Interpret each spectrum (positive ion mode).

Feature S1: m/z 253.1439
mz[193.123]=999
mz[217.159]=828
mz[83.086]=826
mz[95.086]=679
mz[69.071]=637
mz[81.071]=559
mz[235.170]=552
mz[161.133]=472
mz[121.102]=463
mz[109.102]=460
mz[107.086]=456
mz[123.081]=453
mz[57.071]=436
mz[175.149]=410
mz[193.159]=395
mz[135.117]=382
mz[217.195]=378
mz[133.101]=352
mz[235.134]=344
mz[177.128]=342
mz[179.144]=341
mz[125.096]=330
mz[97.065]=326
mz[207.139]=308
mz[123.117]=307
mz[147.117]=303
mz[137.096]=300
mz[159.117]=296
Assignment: Likely formula C14H20O4 ([M+H]+, ion C14H21O4+). Observed at 14.9 min.
Annotated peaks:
  235.134 C14H19O3+ (H2O lost)
  207.139 C13H19O2+ (CH2O2 lost)
  193.123 C12H17O2+ (C2H4O2 lost)
  179.144 C12H19O+ (C2H2O3 lost)
  177.128 C12H17O+ (C2H4O3 lost)
  175.149 C13H19+ (CH2O4 lost)
  161.133 C12H17+ (C2H4O4 lost)
  159.117 C12H15+ (C2H6O4 lost)
  147.117 C11H15+
  137.096 C9H13O+
  135.117 C10H15+
  133.101 C10H13+
  125.096 C8H13O+
  123.117 C9H15+
  123.081 C8H11O+
  121.102 C9H13+
  109.102 C8H13+
  107.086 C8H11+
  97.065 C6H9O+
  95.086 C7H11+
  83.086 C6H11+
  81.071 C6H9+
  69.071 C5H9+
  57.071 C4H9+

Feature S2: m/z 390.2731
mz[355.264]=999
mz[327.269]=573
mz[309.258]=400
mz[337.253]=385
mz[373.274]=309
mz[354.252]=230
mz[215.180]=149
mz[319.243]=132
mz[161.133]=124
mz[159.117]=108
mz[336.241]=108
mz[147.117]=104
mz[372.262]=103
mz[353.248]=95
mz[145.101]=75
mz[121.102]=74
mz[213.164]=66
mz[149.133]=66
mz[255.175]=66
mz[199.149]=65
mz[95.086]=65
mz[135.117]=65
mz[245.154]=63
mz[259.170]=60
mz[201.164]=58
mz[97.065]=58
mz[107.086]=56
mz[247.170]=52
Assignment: Ion formula C24H37O4+; adduct and structure open. The selected precursor is its M+1 isotope peak. Observed at 15.0 min.

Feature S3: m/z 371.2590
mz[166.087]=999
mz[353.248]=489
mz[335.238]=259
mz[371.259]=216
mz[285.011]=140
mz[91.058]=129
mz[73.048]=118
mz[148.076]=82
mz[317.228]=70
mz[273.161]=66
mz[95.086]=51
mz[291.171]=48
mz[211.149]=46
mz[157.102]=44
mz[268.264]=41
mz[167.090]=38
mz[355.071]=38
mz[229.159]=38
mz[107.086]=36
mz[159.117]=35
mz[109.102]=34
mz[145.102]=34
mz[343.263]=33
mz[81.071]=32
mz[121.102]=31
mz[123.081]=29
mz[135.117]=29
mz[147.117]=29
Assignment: Likely formula C24H38O5 ([M+H-2H2O]+, ion C24H35O3+). Much of the strong signal is not assigned to this ion. Observed at 15.0 min.

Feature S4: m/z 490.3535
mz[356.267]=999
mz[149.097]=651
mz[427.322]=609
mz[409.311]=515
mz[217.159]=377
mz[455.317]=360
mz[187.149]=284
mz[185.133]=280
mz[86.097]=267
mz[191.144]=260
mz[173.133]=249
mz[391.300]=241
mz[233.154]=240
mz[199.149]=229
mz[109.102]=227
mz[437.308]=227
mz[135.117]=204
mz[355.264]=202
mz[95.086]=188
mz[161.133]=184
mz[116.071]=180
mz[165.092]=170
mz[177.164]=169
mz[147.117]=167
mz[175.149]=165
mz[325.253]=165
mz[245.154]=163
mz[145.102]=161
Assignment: Ion formula C29H48NO5+; adduct and structure open. Observed at 15.0 min.
Annotated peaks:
  455.317 C29H43O4+ (H2O + NH3 lost)
  437.308 C29H41O3+ (2 H2O + NH3 lost)
  427.322 C28H43O3+ (CH5NO2 lost)
  409.311 C28H41O2+ (CH7NO3 lost)
  391.300 C28H39O+ (CH9NO4 lost)
  355.264 C24H35O2+
  325.253 C23H33O+
  245.154 C16H21O2+
  233.154 C15H21O2+
  217.159 C15H21O+
  199.149 C15H19+
  191.144 C13H19O+
  187.149 C14H19+
  185.133 C14H17+
  177.164 C13H21+
  175.149 C13H19+
  173.133 C13H17+
  165.092 C10H13O2+
  161.133 C12H17+
  149.097 C10H13O+
  147.117 C11H15+
  145.102 C11H13+
  135.117 C10H15+
  109.102 C8H13+
  95.086 C7H11+

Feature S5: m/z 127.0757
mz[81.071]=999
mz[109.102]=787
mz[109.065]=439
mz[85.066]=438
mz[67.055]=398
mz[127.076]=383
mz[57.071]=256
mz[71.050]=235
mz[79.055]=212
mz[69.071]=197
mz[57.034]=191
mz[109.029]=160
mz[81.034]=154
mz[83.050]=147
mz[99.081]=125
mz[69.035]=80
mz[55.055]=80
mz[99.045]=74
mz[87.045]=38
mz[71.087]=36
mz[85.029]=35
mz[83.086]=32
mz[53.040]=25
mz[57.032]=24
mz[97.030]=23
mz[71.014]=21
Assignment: Likely formula C7H10O2 ([M+H]+, ion C7H11O2+). Observed at 15.0 min.
Annotated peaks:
  127.076 C7H11O2+ (precursor)
  109.065 C7H9O+ (H2O lost)
  99.081 C6H11O+ (CO lost)
  99.045 C5H7O2+ (C2H4 lost)
  85.066 C5H9O+ (C2H2O lost)
  83.050 C5H7O+ (C2H4O lost)
  81.071 C6H9+ (CH2O2 lost)
  81.034 C5H5O+ (C2H6O lost)
  79.055 C6H7+ (CH4O2 lost)
  71.050 C4H7O+ (C3H4O lost)
  69.071 C5H9+ (C2H2O2 lost)
  69.035 C4H5O+ (C3H6O lost)
  67.055 C5H7+ (C2H4O2 lost)
  57.071 C4H9+ (C3H2O2 lost)
  57.034 C3H5O+ (C4H6O lost)
  55.055 C4H7+ (C3H4O2 lost)

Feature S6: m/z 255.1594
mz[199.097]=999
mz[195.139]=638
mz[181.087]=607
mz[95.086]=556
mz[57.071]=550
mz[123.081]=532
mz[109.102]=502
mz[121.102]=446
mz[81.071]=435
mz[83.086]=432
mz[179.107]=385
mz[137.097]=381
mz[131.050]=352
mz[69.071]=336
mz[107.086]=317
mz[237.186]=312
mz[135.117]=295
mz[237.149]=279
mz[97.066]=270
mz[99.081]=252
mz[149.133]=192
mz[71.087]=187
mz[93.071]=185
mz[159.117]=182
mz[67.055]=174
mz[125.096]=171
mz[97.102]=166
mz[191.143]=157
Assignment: Ion formula C14H23O4+; adduct and structure open. This scan alone may not settle the call. Observed at 15.0 min.
Annotated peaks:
  237.149 C14H21O3+ (H2O lost)
  199.097 C10H15O4+ (C4H8 lost)
  195.139 C12H19O2+ (C2H4O2 lost)
  181.087 C10H13O3+ (C4H10O lost)
  179.107 C11H15O2+ (C3H8O2 lost)
  159.117 C12H15+ (C2H8O4 lost)
  149.133 C11H17+
  137.097 C9H13O+
  135.117 C10H15+
  131.050 C9H7O+
  125.096 C8H13O+
  123.081 C8H11O+
  121.102 C9H13+
  109.102 C8H13+
  107.086 C8H11+
  99.081 C6H11O+
  97.102 C7H13+
  97.066 C6H9O+
  95.086 C7H11+
  93.071 C7H9+
  83.086 C6H11+
  81.071 C6H9+
  71.087 C5H11+
  69.071 C5H9+
  67.055 C5H7+
  57.071 C4H9+

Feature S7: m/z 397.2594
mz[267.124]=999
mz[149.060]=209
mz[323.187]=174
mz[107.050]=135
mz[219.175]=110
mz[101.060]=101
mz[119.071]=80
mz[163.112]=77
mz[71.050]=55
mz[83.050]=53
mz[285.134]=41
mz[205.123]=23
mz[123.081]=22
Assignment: [M+H]+ of C22H36O6, probably CC(C)(C)c1cc(CCC(=O)OCC(CO)(CO)CO)cc(C(C)(C)C)c1O. Likely class: Fatty Acyls. Observed at 15.0 min.
Annotated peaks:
  323.187 C18H27O5+ (C4H10O lost)
  285.134 C14H21O6+
  267.124 C14H19O5+
  219.175 C15H23O+ (*Cc1cc(C(C)(C)C)c(O)c(C(C)(C)C)c1)
  163.112 C11H15O+
  149.060 C9H9O2+
  119.071 C5H11O3+ (*CC(CO)(CO)CO)
  107.050 C7H7O+ hydroxybenzyl
  101.060 C5H9O2+
  83.050 C5H7O+
  71.050 C4H7O+
Candidates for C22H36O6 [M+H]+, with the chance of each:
  0.71 CC(C)(C)c1cc(CCC(=O)OCC(CO)(CO)CO)cc(C(C)(C)C)c1O
  0.03 CC(C)(C)c1cc(CCC(=O)C(O)C(CO)(CO)CO)cc(C(C)(C)C)c1O
  0.26 something else

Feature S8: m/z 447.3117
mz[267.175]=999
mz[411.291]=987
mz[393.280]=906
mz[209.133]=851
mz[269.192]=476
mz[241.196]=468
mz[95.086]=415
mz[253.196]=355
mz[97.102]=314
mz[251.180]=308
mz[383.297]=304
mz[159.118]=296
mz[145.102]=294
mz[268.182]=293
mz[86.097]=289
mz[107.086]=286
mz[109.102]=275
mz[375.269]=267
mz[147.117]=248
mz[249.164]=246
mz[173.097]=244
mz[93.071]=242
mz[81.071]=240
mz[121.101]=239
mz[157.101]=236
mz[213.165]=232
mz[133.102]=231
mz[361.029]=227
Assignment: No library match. No formula scored well. Losses from the precursor: 2 H2O to 411.291, 3 H2O to 393.280, CH2O2 + H2O to 383.297. By mass alone: 159.118 C12H15+, 157.101 C12H13+, 147.117 C11H15+, 145.102 C11H13+, 133.102 C10H13+, 121.101 C9H13+, 109.102 C8H13+, 107.086 C8H11+, 97.102 C7H13+, 95.086 C7H11+, 93.071 C7H9+, 86.097 C5H12N+, 81.071 C6H9+. Often a marker: 86.097 (leucine or isoleucine immonium); isomers are possible. Observed at 15.0 min.

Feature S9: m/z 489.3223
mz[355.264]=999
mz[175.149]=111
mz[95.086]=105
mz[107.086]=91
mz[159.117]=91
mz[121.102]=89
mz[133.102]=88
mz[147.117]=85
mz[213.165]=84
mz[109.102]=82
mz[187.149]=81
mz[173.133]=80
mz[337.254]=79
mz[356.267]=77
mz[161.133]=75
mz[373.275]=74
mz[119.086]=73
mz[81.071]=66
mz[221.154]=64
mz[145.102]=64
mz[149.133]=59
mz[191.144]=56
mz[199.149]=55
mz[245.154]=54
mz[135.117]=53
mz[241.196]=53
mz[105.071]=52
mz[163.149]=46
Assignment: Ion formula probably C29H45O6+. Observed at 15.1 min.
Annotated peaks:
  373.275 C24H37O3+
  355.264 C24H35O2+
  337.254 C24H33O+
  245.154 C16H21O2+
  241.196 C18H25+
  221.154 C14H21O2+
  213.165 C16H21+
  199.149 C15H19+
  191.144 C13H19O+
  187.149 C14H19+
  175.149 C13H19+
  173.133 C13H17+
  163.149 C12H19+
  161.133 C12H17+
  159.117 C12H15+
  149.133 C11H17+
  147.117 C11H15+
  145.102 C11H13+
  135.117 C10H15+
  133.102 C10H13+
  121.102 C9H13+
  119.086 C9H11+
  109.102 C8H13+
  107.086 C8H11+
  105.071 C8H9+
  95.086 C7H11+
  81.071 C6H9+
Candidates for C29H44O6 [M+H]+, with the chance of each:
  0.11 CC1(C)CCC2(C(=O)O)CCC3=C(CCC4C3(C)CCC3C4(C)CC(O)C(O)C3(C)C(=O)O)C2C1
  0.89 something else

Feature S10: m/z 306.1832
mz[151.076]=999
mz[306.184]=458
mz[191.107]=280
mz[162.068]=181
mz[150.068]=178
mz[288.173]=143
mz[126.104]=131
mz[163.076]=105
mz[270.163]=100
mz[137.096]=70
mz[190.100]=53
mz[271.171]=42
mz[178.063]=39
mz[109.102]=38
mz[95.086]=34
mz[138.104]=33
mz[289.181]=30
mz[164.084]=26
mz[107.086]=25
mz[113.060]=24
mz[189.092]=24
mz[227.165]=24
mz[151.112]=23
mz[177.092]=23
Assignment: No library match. Ranked ion formulas (unconfirmed): C16H24N3O3+ (97% of fragment height); C14H29NO4P+ (100% of fragment height). Losses from the precursor: H2O to 288.173. Observed at 15.1 min.

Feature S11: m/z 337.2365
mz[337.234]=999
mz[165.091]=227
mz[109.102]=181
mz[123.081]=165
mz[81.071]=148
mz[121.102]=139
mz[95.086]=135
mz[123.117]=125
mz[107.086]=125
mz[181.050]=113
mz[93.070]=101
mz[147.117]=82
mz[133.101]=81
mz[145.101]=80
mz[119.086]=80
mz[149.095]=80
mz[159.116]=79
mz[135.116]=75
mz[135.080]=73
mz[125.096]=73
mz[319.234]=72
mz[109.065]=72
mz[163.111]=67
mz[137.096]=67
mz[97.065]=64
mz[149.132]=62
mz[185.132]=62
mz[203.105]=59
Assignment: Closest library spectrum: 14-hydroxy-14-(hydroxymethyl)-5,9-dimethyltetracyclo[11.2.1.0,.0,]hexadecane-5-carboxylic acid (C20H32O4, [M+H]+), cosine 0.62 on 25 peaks; too weak to name it. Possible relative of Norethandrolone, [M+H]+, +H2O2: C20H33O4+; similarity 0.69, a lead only. Ranked ion formulas (unconfirmed): C20H33O4+ (70% of fragment height). By mass alone: 133.101 C10H13+, 123.117 C9H15+, 121.102 C9H13+, 119.086 C9H11+, 109.102 C8H13+, 107.086 C8H11+, 95.086 C7H11+, 93.070 C7H9+, 81.071 C6H9+. Observed at 15.1 min.

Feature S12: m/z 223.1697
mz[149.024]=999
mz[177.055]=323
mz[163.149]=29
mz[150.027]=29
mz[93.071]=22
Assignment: Ion formula C14H23O2+; adduct and structure open. This scan alone may not settle the call. Much of the strong signal is not assigned to this ion. Observed at 15.1 min.

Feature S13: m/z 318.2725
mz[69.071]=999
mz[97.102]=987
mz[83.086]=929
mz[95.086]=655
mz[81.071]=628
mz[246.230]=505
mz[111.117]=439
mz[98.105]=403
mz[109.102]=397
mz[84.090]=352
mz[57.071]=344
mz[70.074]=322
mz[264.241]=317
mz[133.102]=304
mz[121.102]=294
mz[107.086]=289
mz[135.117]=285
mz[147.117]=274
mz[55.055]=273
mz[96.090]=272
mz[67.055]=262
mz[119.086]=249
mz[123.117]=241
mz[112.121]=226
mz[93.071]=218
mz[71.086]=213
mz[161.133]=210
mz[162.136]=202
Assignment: Likely formula C18H36O4 ([M+H]+, ion C18H37O4+). The selected precursor is its M+1 isotope peak. Observed at 15.1 min.

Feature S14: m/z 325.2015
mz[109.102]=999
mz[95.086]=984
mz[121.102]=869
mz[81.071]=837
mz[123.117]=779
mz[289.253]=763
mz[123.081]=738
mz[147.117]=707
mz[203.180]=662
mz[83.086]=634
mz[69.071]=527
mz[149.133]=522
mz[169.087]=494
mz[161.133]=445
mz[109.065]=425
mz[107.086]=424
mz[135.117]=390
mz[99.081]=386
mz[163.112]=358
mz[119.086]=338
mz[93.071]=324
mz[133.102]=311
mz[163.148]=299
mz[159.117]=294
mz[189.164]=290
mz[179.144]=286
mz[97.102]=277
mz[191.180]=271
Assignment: Likely formula C18H28O5 ([M+H]+, ion C18H29O5+). Observed at 15.1 min.
Annotated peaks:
  203.180 C15H23+
  191.180 C14H23+
  189.164 C14H21+
  179.144 C12H19O+
  169.087 C9H13O3+
  163.148 C12H19+
  163.112 C11H15O+
  161.133 C12H17+
  159.117 C12H15+
  149.133 C11H17+
  147.117 C11H15+
  135.117 C10H15+
  133.102 C10H13+
  123.117 C9H15+
  123.081 C8H11O+
  121.102 C9H13+
  119.086 C9H11+
  109.102 C8H13+
  109.065 C7H9O+
  107.086 C8H11+
  99.081 C6H11O+
  97.102 C7H13+
  95.086 C7H11+
  93.071 C7H9+
  83.086 C6H11+
  81.071 C6H9+
  69.071 C5H9+

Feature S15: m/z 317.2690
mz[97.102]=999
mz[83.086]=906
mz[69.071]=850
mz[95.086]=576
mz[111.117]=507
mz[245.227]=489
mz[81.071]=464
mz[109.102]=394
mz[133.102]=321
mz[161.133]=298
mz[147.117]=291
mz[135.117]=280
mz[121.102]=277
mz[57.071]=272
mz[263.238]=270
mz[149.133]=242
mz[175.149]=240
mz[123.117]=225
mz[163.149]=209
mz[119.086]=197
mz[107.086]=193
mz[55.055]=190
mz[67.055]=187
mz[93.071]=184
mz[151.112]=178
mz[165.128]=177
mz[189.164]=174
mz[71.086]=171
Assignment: Likely 9,10-Dihydroxystearic acid, CCCCCCCCC(O)C(O)CCCCCCCC(=O)O or a close isomer (C18H36O4, [M+H]+). Likely class: Fatty Acyls. Observed at 15.1 min.
Annotated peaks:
  263.238 C18H31O+ (3 H2O lost)
  245.227 C18H29+ (H8O4 lost)
  165.128 C11H17O+
  163.149 C12H19+
  161.133 C12H17+
  151.112 C10H15O+
  149.133 C11H17+
  147.117 C11H15+
  135.117 C10H15+
  133.102 C10H13+
  123.117 C9H15+
  121.102 C9H13+
  119.086 C9H11+
  111.117 C8H15+
  109.102 C8H13+
  107.086 C8H11+
  97.102 C7H13+
  95.086 C7H11+
  93.071 C7H9+
  83.086 C6H11+
  81.071 C6H9+
  71.086 C5H11+
  69.071 C5H9+
  67.055 C5H7+
  57.071 C4H9+
  55.055 C4H7+

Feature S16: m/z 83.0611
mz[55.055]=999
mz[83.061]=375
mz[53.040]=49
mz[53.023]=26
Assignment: Ion formula C4H7N2+; adduct and structure open. This scan alone may not settle the call. Observed at 15.2 min.

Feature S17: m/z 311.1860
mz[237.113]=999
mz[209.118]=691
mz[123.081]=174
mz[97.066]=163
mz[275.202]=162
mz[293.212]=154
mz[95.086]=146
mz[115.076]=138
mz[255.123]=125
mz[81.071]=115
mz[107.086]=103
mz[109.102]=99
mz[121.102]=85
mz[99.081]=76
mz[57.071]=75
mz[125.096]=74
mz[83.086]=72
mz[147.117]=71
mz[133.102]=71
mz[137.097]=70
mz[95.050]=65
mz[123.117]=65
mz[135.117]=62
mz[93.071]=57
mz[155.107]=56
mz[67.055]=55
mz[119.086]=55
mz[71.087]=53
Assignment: Likely formula C17H26O5 ([M+H]+, ion C17H27O5+). This scan alone may not settle the call. Observed at 15.2 min.
Annotated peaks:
  255.123 C13H19O5+ (C4H8 lost)
  237.113 C13H17O4+ (C4H10O lost)
  209.118 C12H17O3+
  155.107 C9H15O2+
  147.117 C11H15+
  137.097 C9H13O+
  135.117 C10H15+
  133.102 C10H13+
  125.096 C8H13O+
  123.117 C9H15+
  123.081 C8H11O+
  121.102 C9H13+
  119.086 C9H11+
  115.076 C6H11O2+
  109.102 C8H13+
  107.086 C8H11+
  99.081 C6H11O+
  97.066 C6H9O+
  95.086 C7H11+
  95.050 C6H7O+
  93.071 C7H9+
  83.086 C6H11+
  81.071 C6H9+
  71.087 C5H11+
  67.055 C5H7+
  57.071 C4H9+

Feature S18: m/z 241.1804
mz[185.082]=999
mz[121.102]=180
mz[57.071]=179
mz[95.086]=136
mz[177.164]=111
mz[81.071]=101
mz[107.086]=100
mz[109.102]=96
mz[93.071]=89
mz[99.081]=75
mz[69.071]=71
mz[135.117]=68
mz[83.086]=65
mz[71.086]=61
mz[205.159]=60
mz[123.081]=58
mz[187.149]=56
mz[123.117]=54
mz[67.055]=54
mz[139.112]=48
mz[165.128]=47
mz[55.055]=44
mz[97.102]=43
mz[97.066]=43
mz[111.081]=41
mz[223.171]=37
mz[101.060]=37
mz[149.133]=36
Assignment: Likely formula C14H24O3 ([M+H]+, ion C14H25O3+). Much of the strong signal is not assigned to this ion. Observed at 15.2 min.

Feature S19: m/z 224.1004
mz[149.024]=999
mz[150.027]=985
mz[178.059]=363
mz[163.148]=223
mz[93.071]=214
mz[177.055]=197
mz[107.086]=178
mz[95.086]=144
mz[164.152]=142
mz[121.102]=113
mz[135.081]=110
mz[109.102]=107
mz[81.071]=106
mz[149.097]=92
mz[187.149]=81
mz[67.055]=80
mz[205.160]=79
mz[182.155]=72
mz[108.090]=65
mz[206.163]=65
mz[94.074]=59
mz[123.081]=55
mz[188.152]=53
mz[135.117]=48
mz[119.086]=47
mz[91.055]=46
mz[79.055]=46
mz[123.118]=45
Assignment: Likely formula C12H14O4 ([M+H]+, ion C12H15O4+). The selected precursor is its M+1 isotope peak. Observed at 15.2 min.

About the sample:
Organism: Mus musculus
Acquired on: Q-Exactive
Preparation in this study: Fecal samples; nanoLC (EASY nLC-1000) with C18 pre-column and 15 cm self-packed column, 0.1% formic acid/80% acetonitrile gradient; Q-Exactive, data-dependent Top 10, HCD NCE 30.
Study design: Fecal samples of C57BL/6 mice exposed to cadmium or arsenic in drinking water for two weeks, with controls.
Run details: time: 2 weeks exposure; strain: C57BL/6; method: nanoLC Q-Exactive positive DDA; material: feces; medium: drinking water
Title: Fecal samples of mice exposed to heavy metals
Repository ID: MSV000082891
